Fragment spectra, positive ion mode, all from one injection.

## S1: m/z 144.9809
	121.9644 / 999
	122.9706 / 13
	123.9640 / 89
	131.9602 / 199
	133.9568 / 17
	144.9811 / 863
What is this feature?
Reads as inorganic or metal-containing ion. Retention 614 s.

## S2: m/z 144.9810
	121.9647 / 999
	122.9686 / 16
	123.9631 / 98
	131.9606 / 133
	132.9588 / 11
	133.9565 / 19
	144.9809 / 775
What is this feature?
Reads as inorganic or metal-containing ion. Retention 616 s.

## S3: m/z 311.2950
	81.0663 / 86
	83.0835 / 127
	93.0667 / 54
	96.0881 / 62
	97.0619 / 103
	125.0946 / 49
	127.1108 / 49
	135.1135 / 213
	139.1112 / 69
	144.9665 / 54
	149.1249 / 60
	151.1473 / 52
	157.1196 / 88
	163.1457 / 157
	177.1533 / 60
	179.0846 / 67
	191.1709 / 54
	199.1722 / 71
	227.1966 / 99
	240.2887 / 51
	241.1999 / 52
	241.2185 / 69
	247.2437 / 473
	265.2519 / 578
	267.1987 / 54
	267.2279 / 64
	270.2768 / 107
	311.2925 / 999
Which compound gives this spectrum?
Ion C20H39O2+, likely [M+H]+ of C20H38O2; structure open. Retention 619 s.

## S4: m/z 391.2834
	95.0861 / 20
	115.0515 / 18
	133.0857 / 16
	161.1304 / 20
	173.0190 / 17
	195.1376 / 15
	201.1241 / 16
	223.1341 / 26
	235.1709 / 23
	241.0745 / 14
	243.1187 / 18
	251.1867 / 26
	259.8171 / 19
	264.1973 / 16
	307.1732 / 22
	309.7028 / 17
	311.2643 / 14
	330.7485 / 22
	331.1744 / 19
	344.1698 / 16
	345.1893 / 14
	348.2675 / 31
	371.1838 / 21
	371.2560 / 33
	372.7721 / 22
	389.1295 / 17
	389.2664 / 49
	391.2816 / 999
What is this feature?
Best ion formula, uncertain: C24H39O4+. A better scan would help confirm this. Retention 619 s.

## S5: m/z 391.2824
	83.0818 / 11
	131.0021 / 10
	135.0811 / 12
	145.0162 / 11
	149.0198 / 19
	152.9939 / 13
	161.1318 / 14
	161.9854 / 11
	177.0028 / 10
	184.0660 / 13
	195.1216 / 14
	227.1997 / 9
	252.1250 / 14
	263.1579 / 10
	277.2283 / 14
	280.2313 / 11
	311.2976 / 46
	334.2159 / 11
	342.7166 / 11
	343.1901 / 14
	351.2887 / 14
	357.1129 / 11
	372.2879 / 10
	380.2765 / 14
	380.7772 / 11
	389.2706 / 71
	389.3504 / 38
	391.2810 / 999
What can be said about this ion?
Best ion formula, uncertain: C24H39O4+. A better scan would help confirm this. Retention 620 s.

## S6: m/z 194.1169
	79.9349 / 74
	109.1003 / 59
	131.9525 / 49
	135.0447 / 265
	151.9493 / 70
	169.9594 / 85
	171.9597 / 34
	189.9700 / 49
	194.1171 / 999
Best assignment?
The ion is C11H16NO2+. A better scan would help confirm this. Retention 620 s.

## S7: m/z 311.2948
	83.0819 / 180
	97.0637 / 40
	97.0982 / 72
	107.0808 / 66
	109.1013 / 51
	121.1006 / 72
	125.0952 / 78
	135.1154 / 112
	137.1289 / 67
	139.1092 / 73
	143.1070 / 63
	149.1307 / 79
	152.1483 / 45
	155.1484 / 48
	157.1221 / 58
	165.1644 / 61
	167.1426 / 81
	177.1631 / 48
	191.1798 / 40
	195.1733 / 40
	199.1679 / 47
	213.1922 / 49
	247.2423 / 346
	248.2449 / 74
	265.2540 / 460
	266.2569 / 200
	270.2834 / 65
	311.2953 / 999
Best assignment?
Fragments with one fitting formula: 167.1426 C11H19O+, 157.1221 C9H17O2+, 109.1013 C8H13+, 107.0808 C3H11N2O2+. Retention 621 s.

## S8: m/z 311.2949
	81.0684 / 68
	83.0843 / 90 C6H11+
	95.0844 / 83 C7H11+
	97.0626 / 48
	97.0979 / 176
	109.0999 / 111 C8H13+
	111.1106 / 54
	121.0985 / 96
	135.1158 / 284 C10H15+
	137.1359 / 66
	139.1518 / 49
	149.1316 / 106 C11H17+
	150.1356 / 52
	151.1454 / 45
	163.1470 / 79 C12H19+
	165.1616 / 67
	167.1767 / 79
	168.1432 / 45
	177.1628 / 62
	185.1555 / 46
	191.1759 / 47
	209.1885 / 45 C14H25O+
	247.2412 / 710 C18H31+
	248.2489 / 133
	265.2523 / 665 C18H33O+
	266.2549 / 208
	270.2812 / 101
	311.2939 / 999 C20H39O2+ precursor
Best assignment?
The ion is C20H39O2+. Likely class: Fatty Acyls. A better scan would help confirm this. Retention 622 s.

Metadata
Organism: Mus musculus
Instrument: maXis
Preparation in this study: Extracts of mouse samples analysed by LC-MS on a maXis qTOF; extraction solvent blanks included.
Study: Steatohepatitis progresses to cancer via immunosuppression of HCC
Tags: HCC, NAFLD, NASH
